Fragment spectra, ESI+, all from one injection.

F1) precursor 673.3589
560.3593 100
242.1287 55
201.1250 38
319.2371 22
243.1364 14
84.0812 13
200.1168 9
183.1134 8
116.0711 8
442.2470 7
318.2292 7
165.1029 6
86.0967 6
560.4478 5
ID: Low-mass fragments fit 165.1029 C9H13N2O+, 116.0711 C5H10NO2+, 86.0967 C5H12N+, 84.0812 C5H10N+. No formula scored well. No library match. It comes off at 275 s.

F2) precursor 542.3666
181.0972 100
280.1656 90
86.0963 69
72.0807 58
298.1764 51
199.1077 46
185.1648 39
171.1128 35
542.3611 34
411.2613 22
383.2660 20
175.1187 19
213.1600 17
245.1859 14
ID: Best ion formula, uncertain: C25H48N7O6+. Likely class: Carboxylic acids and derivatives. It comes off at 277 s.
Annotated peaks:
  542.3611 = C25H48N7O6+ precursor
  411.2613 = C20H35N4O5+
  383.2660 = C19H35N4O4+
  280.1656 = C14H22N3O3+
  245.1859 = C12H25N2O3+
  213.1600 = C11H21N2O2+
  199.1077 = C9H15N2O3+
  185.1648 = C10H21N2O+
  181.0972 = C9H13N2O2+
  175.1187 = C6H15N4O2+
  171.1128 = C8H15N2O2+
  86.0963 = C5H12N+
  72.0807 = C4H10N+

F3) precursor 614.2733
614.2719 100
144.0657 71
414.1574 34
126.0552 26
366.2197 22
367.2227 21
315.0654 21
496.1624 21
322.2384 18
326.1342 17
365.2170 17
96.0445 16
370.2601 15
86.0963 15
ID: Low-mass fragments fit 144.0657 C6H10NO3+, 126.0552 C6H8NO2+, 96.0445 C5H6NO+, 86.0963 C5H12N+. Often a marker: 86.0963 (leucine or isoleucine immonium); isomers are possible. No formula scored well. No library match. It comes off at 277 s.

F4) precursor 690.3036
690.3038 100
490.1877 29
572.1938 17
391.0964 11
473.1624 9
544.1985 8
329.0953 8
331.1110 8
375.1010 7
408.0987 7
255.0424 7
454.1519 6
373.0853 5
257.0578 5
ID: No formula scored well. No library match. It comes off at 277 s.

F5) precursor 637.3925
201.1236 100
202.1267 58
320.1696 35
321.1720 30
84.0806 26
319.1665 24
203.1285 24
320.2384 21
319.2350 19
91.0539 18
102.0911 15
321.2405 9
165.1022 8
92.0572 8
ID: [M+H]+ of C31H52N6O8, probably legonoxamine A, NCCCCCN(O)C(=O)CCC(=O)NCCCCCN(O)C(=O)CCC(=O)NCCCCCN(O)C(=O)Cc1ccccc1. Likely class: Benzene and substituted derivatives. It comes off at 278 s.
Chance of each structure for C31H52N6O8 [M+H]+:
  legonoxamine A, NCCCCCN(O)C(=O)CCC(=O)NCCCCCN(O)C(=O)CCC(=O)NCCCCCN(O)C(=O)Cc1ccccc1 (0.75)
  something else (0.25)
Annotated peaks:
  321.1720 = C19H21N4O+
  320.2384 = C23H30N+
  320.1696 = C14H26NO7+
  319.2350 = C14H31N4O4+ (piece *N(O)CCCCCNC(=O)CCC(=O)N(O)CCCCCN)
  201.1236 = C9H17N2O3+ (piece *C(=O)CCC(=O)N(O)CCCCCN)
  165.1022 = C9H13N2O+
  102.0911 = C5H12NO+
  91.0539 = C7H7+ benzyl/tropylium
  84.0806 = C5H10N+

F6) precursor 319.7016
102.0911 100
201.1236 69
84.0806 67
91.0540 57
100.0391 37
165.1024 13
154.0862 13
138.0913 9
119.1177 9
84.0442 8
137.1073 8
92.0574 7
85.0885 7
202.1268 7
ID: Low-mass fragments fit 119.1177 C5H15N2O+, 102.0911 C5H12NO+, 100.0391 C4H6NO2+, 91.0540 C7H7+, 84.0806 C5H10N+, 84.0442 C4H6NO+. Often a marker: 91.0540 (benzyl or tropylium), 84.0806 (lysine or pipecolate immonium); isomers are possible. No formula scored well. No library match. It comes off at 278 s.

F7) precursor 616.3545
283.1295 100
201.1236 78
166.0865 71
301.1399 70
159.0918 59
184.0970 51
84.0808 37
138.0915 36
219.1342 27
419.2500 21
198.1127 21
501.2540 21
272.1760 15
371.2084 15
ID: C28H50N5O10+; most likely C28H49N5O10 as [M+H]+. No structure assigned. It comes off at 278 s.
Annotated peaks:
  501.2540 = C22H37N4O9+
  419.2500 = C18H35N4O7+
  301.1399 = C13H21N2O6+
  283.1295 = C13H19N2O5+
  272.1760 = C16H22N3O+
  219.1342 = C9H19N2O4+
  201.1236 = C9H17N2O3+
  198.1127 = C10H16NO3+
  184.0970 = C9H14NO3+
  166.0865 = C9H12NO2+
  159.0918 = C10H11N2+
  138.0915 = C8H12NO+
  84.0808 = C5H10N+

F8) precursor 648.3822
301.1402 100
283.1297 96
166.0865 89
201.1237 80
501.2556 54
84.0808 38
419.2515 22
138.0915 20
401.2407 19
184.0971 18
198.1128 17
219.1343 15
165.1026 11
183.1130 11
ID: Low-mass fragments fit 165.1026 C9H13N2O+, 138.0915 C8H12NO+, 84.0808 C5H10N+. Often a marker: 84.0808 (lysine or pipecolate immonium); isomers are possible. No formula scored well. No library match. It comes off at 278 s.

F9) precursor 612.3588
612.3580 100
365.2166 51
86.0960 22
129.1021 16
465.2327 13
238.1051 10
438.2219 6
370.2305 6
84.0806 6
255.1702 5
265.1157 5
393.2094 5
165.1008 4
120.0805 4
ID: Low-mass fragments fit 129.1021 C6H13N2O+, 120.0805 C8H10N+, 86.0960 C5H12N+, 84.0806 C5H10N+. Often a marker: 86.0960 (leucine or isoleucine immonium); isomers are possible. No formula scored well. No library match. It comes off at 279 s.

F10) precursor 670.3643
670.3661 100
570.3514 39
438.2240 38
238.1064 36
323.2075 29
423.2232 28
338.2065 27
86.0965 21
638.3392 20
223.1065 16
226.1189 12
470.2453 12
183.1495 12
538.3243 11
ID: Losses from the precursor: CH4O to 638.3392. Low-mass fragments fit 86.0965 C5H12N+. Often a marker: 86.0965 (leucine or isoleucine immonium); isomers are possible. No formula scored well. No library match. It comes off at 279 s.

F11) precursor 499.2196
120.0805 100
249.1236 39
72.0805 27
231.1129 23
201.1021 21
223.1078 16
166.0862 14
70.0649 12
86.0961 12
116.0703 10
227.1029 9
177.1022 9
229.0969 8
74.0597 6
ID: Low-mass fragments fit 120.0805 C8H10N+, 116.0703 C5H10NO2+, 86.0961 C5H12N+, 74.0597 C3H8NO+, 72.0805 C4H10N+, 70.0649 C4H8N+. Often a marker: 120.0805 (phenylalanine immonium); isomers are possible. Candidate ion formulas, none certain: C25H31N4O7+ 0.12. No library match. It comes off at 280 s.

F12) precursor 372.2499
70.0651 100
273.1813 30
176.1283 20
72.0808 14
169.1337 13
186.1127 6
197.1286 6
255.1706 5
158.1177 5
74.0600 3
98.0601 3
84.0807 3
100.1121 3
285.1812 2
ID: C18H34N3O5+; most likely C18H33N3O5 as [M+H]+. No structure assigned. Likely class: Carboxylic acids and derivatives. It comes off at 280 s.
Annotated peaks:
  273.1813 = C13H25N2O4+
  255.1706 = C13H23N2O3+
  197.1286 = C10H17N2O2+
  186.1127 = C9H16NO3+
  176.1283 = C8H18NO3+
  169.1337 = C9H17N2O+
  158.1177 = C8H16NO2+
  72.0808 = C4H10N+
  70.0651 = C4H8N+

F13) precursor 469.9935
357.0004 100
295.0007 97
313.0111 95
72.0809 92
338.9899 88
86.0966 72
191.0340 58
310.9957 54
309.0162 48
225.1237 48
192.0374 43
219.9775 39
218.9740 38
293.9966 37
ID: Low-mass fragments fit 86.0966 C5H12N+, 72.0809 C4H10N+. Often a marker: 86.0966 (leucine or isoleucine immonium); isomers are possible. No formula scored well. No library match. It comes off at 281 s.

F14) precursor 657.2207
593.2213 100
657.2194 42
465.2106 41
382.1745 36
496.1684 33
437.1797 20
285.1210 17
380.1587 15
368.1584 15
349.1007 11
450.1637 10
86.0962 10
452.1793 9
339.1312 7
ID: C29H38N4NaO10S+; most likely C29H38N4O10S as [M+Na]+. No structure assigned. This ion alone may not settle the call. It comes off at 282 s.
Annotated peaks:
  657.2194 = C29H38N4NaO10S+ precursor
  593.2213 = C28H34N4NaO9+
  382.1745 = C19H25N3NaO4+
  380.1587 = C19H23N3NaO4+
  368.1584 = C18H23N3NaO4+
  285.1210 = C14H18N2NaO3+
  86.0962 = C5H12N+

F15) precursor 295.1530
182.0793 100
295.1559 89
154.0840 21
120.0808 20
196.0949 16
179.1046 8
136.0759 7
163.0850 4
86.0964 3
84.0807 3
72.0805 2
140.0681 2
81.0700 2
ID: Low-mass fragments fit 136.0759 C8H10NO+, 120.0808 C8H10N+. Often a marker: 120.0808 (phenylalanine immonium); isomers are possible. No formula scored well. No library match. It comes off at 282 s.

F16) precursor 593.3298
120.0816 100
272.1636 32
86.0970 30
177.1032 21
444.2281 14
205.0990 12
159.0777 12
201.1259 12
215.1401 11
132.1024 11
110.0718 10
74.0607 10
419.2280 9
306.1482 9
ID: Best ion formula, uncertain: C28H45N6O8+. This ion alone may not settle the call. It comes off at 283 s.
Annotated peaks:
  444.2281 = C27H30N3O3+
  419.2280 = C21H31N4O5+
  306.1482 = C20H20NO2+
  215.1401 = C10H19N2O3+
  201.1259 = C12H15N3+•
  177.1032 = C10H13N2O+
  132.1024 = C6H14NO2+
  120.0816 = C8H10N+
  110.0718 = C5H8N3+
  86.0970 = C5H12N+
  74.0607 = C3H8NO+

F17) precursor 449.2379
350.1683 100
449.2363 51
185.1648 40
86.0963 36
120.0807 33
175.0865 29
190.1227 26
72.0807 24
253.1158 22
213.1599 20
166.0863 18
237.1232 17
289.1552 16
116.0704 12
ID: Low-mass fragments fit 120.0807 C8H10N+, 116.0704 C5H10NO2+, 86.0963 C5H12N+, 72.0807 C4H10N+. Often a marker: 120.0807 (phenylalanine immonium), 86.0963 (leucine or isoleucine immonium); isomers are possible. No formula scored well. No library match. It comes off at 284 s.

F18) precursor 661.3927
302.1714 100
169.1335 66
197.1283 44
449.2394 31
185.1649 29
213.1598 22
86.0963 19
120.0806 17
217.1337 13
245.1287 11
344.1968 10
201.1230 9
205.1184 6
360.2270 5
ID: C33H53N6O8+; most likely C33H52N6O8 as [M+H]+. No structure assigned. It comes off at 284 s.
Annotated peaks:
  449.2394 = C22H33N4O6+
  344.1968 = C19H26N3O3+
  302.1714 = C13H24N3O5+
  245.1287 = C14H17N2O2+
  217.1337 = C13H17N2O+
  213.1598 = C11H21N2O2+
  205.1184 = C8H17N2O4+
  201.1230 = C9H17N2O3+
  197.1283 = C10H17N2O2+
  185.1649 = C10H21N2O+
  169.1335 = C9H17N2O+
  120.0806 = C8H10N+
  86.0963 = C5H12N+

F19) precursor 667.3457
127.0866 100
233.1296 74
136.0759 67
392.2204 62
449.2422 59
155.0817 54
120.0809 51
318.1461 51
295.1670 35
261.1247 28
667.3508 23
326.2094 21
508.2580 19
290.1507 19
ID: Best ion formula, uncertain: C34H47N6O8+. It comes off at 284 s.
Annotated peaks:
  667.3508 = C34H47N6O8+ precursor
  508.2580 = C32H34N3O3+
  295.1670 = C16H19N6+
  290.1507 = C15H20N3O3+
  155.0817 = C7H11N2O2+
  136.0759 = C8H10NO+
  127.0866 = C6H11N2O+
  120.0809 = C8H10N+

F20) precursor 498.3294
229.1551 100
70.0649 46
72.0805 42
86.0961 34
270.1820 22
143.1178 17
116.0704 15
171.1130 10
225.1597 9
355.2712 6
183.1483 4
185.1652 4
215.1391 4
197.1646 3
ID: [M+H]+ of C24H43N5O6; a weak lead is CCC(C)C(N)C(=O)NC(C(=O)N1CCCC1C(=O)NC(C(=O)NC(C)C(=O)O)C(C)C)C(C)C or something close to it. Likely class: Polypeptides. It comes off at 284 s.
Annotated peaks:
  355.2712 = C18H35N4O3+
  270.1820 = C13H24N3O3+
  229.1551 = C11H21N2O3+
  225.1597 = C12H21N2O2+
  185.1652 = C10H21N2O+
  171.1130 = C8H15N2O2+
  143.1178 = C7H15N2O+
  116.0704 = C5H10NO2+
  86.0961 = C5H12N+
  72.0805 = C4H10N+
  70.0649 = C4H8N+

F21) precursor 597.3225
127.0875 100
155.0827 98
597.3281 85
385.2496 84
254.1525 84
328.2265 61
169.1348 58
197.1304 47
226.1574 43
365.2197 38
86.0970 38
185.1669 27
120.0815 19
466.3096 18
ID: Low-mass fragments fit 120.0815 C8H10N+, 86.0970 C5H12N+. Often a marker: 120.0815 (phenylalanine immonium), 86.0970 (leucine or isoleucine immonium); isomers are possible. No formula scored well. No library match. It comes off at 285 s.

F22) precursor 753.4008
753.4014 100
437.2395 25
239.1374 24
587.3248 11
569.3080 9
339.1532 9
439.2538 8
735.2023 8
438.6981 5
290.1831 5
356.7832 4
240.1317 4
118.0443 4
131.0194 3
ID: No formula scored well. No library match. It comes off at 285 s.

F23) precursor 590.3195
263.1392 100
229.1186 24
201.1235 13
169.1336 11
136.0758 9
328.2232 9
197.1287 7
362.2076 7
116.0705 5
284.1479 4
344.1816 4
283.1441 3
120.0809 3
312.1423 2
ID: [M+H]+ of C29H43N5O8; a weak lead is CC(C)CC(N)C(=O)NC(C(=O)NC(Cc1ccccc1)C(=O)N1CCCC1C(=O)NC(CC(=O)O)C(=O)O)C(C)C or something close to it. It comes off at 286 s.
Annotated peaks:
  362.2076 = C19H28N3O4+
  328.2232 = C16H30N3O4+
  263.1392 = C14H19N2O3+
  229.1186 = C10H17N2O4+
  201.1235 = C9H17N2O3+
  197.1287 = C10H17N2O2+
  169.1336 = C9H17N2O+
  136.0758 = C8H10NO+
  116.0705 = C5H10NO2+

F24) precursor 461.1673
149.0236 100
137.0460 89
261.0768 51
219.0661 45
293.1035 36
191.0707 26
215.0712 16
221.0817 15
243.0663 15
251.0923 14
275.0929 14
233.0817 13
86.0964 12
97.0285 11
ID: Low-mass fragments fit 137.0460 C5H5N4O+, 97.0285 C5H5O2+, 86.0964 C5H12N+. Candidate ion formulas, none certain: C21H25N4O8+ 0.27. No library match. It comes off at 287 s.

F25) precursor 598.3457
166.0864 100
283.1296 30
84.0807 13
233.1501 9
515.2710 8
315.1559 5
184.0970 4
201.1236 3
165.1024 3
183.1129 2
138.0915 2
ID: Low-mass fragments fit 84.0807 C5H10N+. No formula scored well. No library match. It comes off at 289 s.

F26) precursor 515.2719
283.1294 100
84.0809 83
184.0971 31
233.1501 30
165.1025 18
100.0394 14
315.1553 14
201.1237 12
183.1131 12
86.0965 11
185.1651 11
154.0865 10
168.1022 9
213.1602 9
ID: C23H39N4O9+; most likely C23H38N4O9 as [M+H]+. No structure assigned. It comes off at 289 s.
Annotated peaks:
  315.1553 = C14H23N2O6+
  283.1294 = C13H19N2O5+
  233.1501 = C10H21N2O4+
  213.1602 = C11H21N2O2+
  201.1237 = C9H17N2O3+
  185.1651 = C10H21N2O+
  184.0971 = C9H14NO3+
  183.1131 = C9H15N2O2+
  168.1022 = C9H14NO2+
  165.1025 = C9H13N2O+
  154.0865 = C8H12NO2+
  100.0394 = C4H6NO2+
  86.0965 = C5H12N+
  84.0809 = C5H10N+

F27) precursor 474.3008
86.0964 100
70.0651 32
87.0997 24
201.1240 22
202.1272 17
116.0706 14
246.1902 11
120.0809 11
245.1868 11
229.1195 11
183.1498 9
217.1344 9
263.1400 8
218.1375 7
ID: Low-mass fragments fit 120.0809 C8H10N+, 116.0706 C5H10NO2+, 86.0964 C5H12N+, 70.0651 C4H8N+. Often a marker: 86.0964 (leucine or isoleucine immonium), 70.0651 (proline immonium); isomers are possible. No formula scored well. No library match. It comes off at 290 s.

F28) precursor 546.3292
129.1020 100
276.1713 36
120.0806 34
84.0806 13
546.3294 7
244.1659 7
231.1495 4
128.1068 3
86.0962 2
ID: Best ion formula, uncertain: C28H44N5O6+. It comes off at 290 s.
Annotated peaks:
  546.3294 = C28H44N5O6+ precursor
  276.1713 = C15H22N3O2+
  244.1659 = C11H22N3O3+
  129.1020 = C6H13N2O+
  120.0806 = C8H10N+
  84.0806 = C5H10N+

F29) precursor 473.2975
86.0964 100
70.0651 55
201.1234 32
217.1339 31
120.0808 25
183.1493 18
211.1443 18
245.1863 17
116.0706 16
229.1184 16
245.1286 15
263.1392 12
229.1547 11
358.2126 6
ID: C22H41N4O7+; most likely C22H40N4O7 as [M+H]+. No structure assigned. It comes off at 291 s.
Annotated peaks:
  358.2126 = C20H28N3O3+
  245.1863 = C12H25N2O3+
  245.1286 = C14H17N2O2+
  229.1547 = C11H21N2O3+
  229.1184 = C10H17N2O4+
  217.1339 = C13H17N2O+
  211.1443 = C11H19N2O2+
  201.1234 = C9H17N2O3+
  183.1493 = C10H19N2O+
  120.0808 = C8H10N+
  116.0706 = C5H10NO2+
  86.0964 = C5H12N+
  70.0651 = C4H8N+

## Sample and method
Organism: Streptomyces coelicolor
Mass spectrometer: Orbitrap ID-X
Extract: butanol
Method: Orbitrap ID-X LC-MS/MS
Title: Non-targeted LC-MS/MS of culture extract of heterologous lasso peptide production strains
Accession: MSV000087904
